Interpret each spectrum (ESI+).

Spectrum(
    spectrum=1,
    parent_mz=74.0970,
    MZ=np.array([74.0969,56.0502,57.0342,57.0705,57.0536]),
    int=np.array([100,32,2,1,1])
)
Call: Best ion formula, uncertain: C4H12N+. Observed at 11.5 min.

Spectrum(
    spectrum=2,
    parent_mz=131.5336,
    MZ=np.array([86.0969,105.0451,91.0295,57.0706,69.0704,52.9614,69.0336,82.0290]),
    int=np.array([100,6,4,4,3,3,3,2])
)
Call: No confident formula. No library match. Observed at 11.7 min.

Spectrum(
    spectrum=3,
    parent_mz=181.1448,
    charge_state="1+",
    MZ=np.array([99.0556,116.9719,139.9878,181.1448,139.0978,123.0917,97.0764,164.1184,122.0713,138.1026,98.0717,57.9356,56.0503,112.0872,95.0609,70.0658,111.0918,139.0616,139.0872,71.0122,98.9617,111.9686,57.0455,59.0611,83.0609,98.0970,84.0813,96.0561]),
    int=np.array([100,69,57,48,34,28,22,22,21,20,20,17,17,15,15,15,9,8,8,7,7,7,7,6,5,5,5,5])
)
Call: Mass differences fit NH3 to 164.1184, C3H6 to 139.0978, C3H9N to 122.0713. Best ion formula, uncertain: C9H17N4+. Observed at 11.5 min.

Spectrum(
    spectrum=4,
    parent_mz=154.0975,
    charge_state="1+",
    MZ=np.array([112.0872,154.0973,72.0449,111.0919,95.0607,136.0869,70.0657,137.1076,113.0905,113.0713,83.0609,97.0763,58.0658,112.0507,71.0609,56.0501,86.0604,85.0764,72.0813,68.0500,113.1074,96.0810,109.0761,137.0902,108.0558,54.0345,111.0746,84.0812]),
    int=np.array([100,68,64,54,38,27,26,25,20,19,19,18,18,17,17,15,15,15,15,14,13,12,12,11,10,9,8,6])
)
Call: Mass differences fit H2O to 136.0869, C2H2O to 112.0872, C3H6 to 112.0507, HNCO to 111.0919. Ion C7H12N3O+, likely [M+H]+ of C7H11N3O; structure open. Observed at 11.5 min.
Possible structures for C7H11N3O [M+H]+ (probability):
- N-Acetylhistamine, CC(=O)NCCc1c[nH]cn1: 37%
- other: 63%

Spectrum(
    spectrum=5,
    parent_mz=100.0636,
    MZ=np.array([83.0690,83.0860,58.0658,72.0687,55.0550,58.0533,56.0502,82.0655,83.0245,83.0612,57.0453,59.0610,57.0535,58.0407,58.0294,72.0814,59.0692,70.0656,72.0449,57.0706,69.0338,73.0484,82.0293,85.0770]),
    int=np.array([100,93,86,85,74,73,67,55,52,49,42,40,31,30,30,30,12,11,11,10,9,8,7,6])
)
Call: Mass differences fit CO to 72.0687, C2H2O to 58.0533. Fragments with one fitting formula: 83.0612 C4H7N2+, 58.0658 C3H8N+, 57.0453 C2H5N2+, 56.0502 C3H6N+, 55.0550 C4H7+. No confident formula. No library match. Observed at 11.6 min.

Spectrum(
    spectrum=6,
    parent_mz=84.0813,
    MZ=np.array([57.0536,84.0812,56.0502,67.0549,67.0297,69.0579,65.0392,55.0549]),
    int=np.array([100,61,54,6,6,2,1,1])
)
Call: Mass differences fit C2H4 to 56.0502. Ion C5H10N+, likely [M+H]+ of C5H9N; structure open. Observed at 11.6 min.

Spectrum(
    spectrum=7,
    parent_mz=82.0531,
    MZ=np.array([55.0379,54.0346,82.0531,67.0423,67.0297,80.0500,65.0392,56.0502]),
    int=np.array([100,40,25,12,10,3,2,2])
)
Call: Fragments with one fitting formula: 67.0297 C3H3N2+, 54.0346 C3H4N+. No confident formula. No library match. Observed at 11.5 min.

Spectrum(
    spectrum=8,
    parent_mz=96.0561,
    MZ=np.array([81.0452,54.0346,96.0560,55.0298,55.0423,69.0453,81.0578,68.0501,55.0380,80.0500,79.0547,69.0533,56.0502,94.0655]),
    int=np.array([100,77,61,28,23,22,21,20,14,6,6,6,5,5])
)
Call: Mass differences fit HCN to 69.0453. Best ion formula, uncertain: C4H6N3+. Observed at 11.8 min.

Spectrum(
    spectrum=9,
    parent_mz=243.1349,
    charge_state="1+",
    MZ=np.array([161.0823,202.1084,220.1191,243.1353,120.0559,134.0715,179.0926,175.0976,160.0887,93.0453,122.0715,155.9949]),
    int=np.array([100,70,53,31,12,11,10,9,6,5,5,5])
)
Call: Fragments with one fitting formula: 134.0715 C7H8N3+, 93.0453 C5H5N2+. No confident formula. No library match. Observed at 11.8 min.

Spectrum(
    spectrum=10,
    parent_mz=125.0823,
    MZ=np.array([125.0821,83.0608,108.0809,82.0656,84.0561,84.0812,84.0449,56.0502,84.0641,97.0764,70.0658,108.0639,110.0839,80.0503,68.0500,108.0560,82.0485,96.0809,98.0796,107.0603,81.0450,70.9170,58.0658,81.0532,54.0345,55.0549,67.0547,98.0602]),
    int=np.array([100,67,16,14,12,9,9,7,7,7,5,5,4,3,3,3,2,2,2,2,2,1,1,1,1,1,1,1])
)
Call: Fragments with one fitting formula: 83.0608 C4H7N2+, 82.0656 C5H8N+. Candidate ion formulas, none certain: C5H9N4+ (score 0.72, explains 56%). The first would be C5H8N4 as [M+H]+. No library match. Observed at 11.8 min.

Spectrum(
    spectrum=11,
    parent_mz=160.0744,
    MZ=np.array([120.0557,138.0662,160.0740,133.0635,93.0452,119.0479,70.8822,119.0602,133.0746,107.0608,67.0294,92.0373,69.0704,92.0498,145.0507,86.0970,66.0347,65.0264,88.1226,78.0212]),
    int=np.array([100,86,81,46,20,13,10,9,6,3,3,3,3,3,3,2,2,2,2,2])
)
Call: Mass differences fit HCN to 133.0635. Fragments with one fitting formula: 120.0557 C6H6N3+, 119.0602 C7H7N2+, 93.0452 C5H5N2+. No confident formula. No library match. Observed at 11.6 min.

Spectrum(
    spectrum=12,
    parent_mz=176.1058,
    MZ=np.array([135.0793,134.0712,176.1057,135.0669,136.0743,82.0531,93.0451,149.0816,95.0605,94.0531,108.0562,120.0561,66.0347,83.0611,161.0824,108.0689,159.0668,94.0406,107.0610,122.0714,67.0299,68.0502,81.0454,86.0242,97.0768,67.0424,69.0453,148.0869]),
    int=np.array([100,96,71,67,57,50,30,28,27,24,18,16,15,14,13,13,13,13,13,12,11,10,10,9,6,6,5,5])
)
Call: Fragments with one fitting formula: 134.0712 C7H8N3+, 122.0714 C6H8N3+, 107.0610 C6H7N2+, 68.0502 C4H6N+, 66.0347 C4H4N+. No confident formula. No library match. Observed at 11.8 min.

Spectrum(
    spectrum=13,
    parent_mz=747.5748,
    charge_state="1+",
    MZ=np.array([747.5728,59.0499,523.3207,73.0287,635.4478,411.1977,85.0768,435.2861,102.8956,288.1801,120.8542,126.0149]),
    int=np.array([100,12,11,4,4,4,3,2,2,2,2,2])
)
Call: Fragments with one fitting formula: 85.0768 C4H9N2+, 73.0287 C3H5O2+, 59.0499 C3H7O+. Candidate ion formulas, none certain: C40H79N2O10+ (score 0.10, explains 81%). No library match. Observed at 11.8 min.

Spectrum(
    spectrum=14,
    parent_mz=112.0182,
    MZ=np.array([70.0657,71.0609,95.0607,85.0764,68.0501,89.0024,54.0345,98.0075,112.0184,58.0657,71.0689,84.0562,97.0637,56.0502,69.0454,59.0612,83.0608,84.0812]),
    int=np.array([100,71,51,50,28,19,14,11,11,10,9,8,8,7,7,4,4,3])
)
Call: No confident formula. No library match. Observed at 11.6 min.

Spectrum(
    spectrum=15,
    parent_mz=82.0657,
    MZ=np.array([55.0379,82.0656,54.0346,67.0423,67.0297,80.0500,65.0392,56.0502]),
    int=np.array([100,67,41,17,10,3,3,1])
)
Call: Mass differences fit C2H4 to 54.0346. Ion C5H8N+, likely [M+H]+ of C5H7N; structure open. Observed at 11.6 min.

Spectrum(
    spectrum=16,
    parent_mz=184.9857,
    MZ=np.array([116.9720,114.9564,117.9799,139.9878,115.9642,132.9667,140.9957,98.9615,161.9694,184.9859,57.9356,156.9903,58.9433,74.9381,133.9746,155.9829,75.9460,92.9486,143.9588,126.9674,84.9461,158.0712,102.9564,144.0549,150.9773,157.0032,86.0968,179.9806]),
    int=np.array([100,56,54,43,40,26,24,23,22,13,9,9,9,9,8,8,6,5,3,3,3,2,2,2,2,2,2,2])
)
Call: Likely inorganic or metal-containing ion. Observed at 11.8 min.

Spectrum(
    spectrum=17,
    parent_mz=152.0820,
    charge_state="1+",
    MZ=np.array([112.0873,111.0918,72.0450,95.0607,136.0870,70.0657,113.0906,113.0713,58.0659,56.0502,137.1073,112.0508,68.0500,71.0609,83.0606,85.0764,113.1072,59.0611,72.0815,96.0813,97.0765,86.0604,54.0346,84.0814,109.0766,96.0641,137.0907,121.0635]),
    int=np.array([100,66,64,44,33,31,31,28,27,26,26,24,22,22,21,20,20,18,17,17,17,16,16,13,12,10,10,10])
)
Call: Mass differences fit HNCO to 109.0766. Best ion formula, uncertain: C7H10N3O+. Observed at 11.8 min.

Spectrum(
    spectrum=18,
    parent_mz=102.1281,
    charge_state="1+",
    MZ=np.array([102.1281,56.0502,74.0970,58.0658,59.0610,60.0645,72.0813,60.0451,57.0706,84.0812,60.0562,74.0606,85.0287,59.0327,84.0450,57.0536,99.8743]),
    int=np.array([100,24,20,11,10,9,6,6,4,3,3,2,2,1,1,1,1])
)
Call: Mass differences fit C2H4 to 74.0970, C2H7N to 57.0706. Ion formula C6H16N+; adduct and structure open. Observed at 11.8 min.

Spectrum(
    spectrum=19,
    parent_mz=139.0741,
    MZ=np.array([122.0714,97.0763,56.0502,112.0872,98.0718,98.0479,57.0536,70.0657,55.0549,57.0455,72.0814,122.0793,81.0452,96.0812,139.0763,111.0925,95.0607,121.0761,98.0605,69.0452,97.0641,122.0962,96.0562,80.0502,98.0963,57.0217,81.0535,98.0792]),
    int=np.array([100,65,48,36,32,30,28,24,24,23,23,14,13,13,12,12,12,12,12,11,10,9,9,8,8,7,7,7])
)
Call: Mass differences fit C2H2O to 97.0641. Fragments with one fitting formula: 122.0714 C6H8N3+, 97.0763 C5H9N2+, 72.0814 C4H10N+, 70.0657 C4H8N+, 55.0549 C4H7+. No confident formula. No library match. Observed at 11.6 min.

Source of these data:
Acquired on: Q Exactive Plus
Study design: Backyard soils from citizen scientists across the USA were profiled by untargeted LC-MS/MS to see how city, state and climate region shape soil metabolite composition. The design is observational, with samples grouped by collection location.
Material: backyard soil
State: PA
Setting: city: Hummelstown
Method: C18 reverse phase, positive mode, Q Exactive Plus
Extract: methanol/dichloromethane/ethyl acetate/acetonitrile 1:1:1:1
Dataset: Universtiy of Oklahoma USA soils 2019
Tags: soil, citizen science
Accession: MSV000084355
